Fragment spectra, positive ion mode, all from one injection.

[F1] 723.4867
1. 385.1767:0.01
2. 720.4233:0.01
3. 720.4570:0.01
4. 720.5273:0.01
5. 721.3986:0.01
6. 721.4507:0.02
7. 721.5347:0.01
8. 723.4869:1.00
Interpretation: Ion formula probably C35H72NaO13+. Another ion of the same compound would help confirm this. Observed at 6.0 min.

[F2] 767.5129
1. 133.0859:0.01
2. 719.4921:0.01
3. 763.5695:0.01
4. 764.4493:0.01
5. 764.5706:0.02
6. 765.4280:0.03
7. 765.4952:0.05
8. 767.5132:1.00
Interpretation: Ion formula probably C37H76NaO14+. Another ion of the same compound would help confirm this. Observed at 6.0 min.

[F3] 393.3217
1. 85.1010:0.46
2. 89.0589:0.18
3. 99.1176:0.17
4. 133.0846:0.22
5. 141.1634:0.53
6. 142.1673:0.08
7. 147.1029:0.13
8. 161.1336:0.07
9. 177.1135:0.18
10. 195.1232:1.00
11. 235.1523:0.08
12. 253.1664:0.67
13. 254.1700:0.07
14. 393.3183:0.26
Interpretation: Low-mass fragments fit 141.1634 C10H21+, 89.0589 C4H9O2+, 85.1010 C6H13+. Possible markers: 89.0589 (polyethylene glycol unit). Observed at 6.1 min.

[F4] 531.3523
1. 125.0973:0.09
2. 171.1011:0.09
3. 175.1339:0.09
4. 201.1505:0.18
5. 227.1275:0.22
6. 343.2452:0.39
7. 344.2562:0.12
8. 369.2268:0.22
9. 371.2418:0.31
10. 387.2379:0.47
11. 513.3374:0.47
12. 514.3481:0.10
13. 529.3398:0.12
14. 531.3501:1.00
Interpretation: Ion formula probably C28H51O9+. Observed at 6.1 min.

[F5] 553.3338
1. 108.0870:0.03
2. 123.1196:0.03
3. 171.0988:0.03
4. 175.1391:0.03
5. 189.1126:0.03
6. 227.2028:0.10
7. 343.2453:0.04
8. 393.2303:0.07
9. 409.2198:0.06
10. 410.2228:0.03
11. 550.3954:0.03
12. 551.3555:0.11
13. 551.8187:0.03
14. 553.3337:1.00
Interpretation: Ion formula probably C30H49O9+. A better scan would help confirm this. Observed at 6.1 min.

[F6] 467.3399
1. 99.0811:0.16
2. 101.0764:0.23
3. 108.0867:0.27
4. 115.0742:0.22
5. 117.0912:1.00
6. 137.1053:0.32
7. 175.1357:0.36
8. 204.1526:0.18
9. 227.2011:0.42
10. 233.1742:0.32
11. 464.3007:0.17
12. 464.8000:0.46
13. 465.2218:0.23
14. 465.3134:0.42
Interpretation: Low-mass fragments fit 117.0912 C6H13O2+. Observed at 6.1 min.

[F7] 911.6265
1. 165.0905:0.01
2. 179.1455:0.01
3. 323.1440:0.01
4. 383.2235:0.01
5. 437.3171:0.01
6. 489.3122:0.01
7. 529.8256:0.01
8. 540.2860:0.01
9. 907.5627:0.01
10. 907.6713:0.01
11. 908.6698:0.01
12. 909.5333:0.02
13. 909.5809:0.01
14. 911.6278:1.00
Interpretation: Ion formula probably C45H92NaO16+. Another ion of the same compound would help confirm this. Observed at 6.1 min.

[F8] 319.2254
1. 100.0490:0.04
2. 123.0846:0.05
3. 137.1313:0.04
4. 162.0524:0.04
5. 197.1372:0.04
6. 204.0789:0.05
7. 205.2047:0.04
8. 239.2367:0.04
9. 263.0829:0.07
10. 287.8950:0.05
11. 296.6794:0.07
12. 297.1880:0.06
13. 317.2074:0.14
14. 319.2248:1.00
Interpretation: Ion formula probably C20H31O3+. A better scan would help confirm this. Observed at 6.2 min.

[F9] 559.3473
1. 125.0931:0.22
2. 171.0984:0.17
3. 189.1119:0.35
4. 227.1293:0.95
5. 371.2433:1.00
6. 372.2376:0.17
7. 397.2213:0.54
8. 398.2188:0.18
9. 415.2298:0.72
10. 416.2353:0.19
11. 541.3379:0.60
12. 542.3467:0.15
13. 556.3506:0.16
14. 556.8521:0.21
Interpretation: Ion formula probably C29H51O10+. A better scan would help confirm this. Observed at 6.2 min.

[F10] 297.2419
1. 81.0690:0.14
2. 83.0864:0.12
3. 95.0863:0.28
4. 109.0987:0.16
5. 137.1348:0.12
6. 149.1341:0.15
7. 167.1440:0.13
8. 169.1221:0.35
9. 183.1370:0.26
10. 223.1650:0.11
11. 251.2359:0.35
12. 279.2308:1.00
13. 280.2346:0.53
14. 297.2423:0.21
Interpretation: Composition C18H33O3+; not identified further. A better scan would help confirm this. Confidence 0.98. Observed at 6.2 min.
Peak assignments: 81.0690 = C6H9+; 95.0863 = C7H11+; 169.1221 = C10H17O2+; 183.1370 = C11H19O2+; 251.2359 = C17H31O+; 279.2308 = C18H31O2+; 297.2423 = C18H33O3+ precursor

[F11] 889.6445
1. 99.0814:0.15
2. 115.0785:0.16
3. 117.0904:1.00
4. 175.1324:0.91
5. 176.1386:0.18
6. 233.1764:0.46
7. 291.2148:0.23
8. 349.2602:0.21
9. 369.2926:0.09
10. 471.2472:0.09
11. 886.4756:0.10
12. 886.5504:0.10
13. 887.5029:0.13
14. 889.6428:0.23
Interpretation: [M+H]+ of C45H92O16; best candidate, uncertain: CC(O)COC(C)COC(C)COC(C)COC(C)COC(C)COC(C)COC(C)COC(C)COC(C)COC(C)COC(C)COC(C)COC(C)COC(C)CO. A better scan would help confirm this. Confidence 0.65. Observed at 6.2 min.
Peak assignments: 117.0904 = C6H13O2+; 175.1324 = C9H19O3+; 291.2148 = C15H31O5+; 889.6428 = C45H93O16+ precursor
Chance of each structure for C45H92O16 [M+H]+: CC(O)COC(C)COC(C)COC(C)COC(C)COC(C)COC(C)COC(C)COC(C)COC(C)COC(C)COC(C)COC(C)COC(C)COC(C)CO, p=65%; none of these, p=35%

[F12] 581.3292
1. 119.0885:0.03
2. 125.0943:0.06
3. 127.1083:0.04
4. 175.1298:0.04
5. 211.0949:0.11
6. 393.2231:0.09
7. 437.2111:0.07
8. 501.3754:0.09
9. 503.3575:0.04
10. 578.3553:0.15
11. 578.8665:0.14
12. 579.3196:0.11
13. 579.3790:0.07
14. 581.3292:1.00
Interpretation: Composition C29H50NaO10+; not identified further. A better scan would help confirm this. Observed at 6.2 min.

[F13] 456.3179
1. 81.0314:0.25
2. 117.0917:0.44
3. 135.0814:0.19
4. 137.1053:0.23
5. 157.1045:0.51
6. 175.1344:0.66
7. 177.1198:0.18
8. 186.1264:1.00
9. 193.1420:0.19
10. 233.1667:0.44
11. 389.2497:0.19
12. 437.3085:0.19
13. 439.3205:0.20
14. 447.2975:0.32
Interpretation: Ion formula probably C21H46NO9+. A better scan would help confirm this. Observed at 6.2 min.

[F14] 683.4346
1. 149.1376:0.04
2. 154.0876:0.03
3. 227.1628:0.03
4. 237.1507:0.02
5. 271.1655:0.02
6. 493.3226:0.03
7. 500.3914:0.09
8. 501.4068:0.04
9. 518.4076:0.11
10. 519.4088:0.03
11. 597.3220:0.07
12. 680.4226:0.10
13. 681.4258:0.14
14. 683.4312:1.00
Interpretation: Ion formula probably C37H63O11+. A better scan would help confirm this. Observed at 6.2 min.

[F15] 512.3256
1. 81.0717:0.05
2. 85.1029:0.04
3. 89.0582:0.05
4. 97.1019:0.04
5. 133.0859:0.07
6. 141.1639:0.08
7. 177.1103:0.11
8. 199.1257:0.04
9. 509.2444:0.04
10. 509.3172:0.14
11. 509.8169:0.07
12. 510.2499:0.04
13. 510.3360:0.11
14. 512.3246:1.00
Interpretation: Low-mass fragments fit 141.1639 C10H21+, 133.0859 C6H13O3+. Possible markers: 133.0859 (polyethylene glycol unit). Observed at 6.2 min.
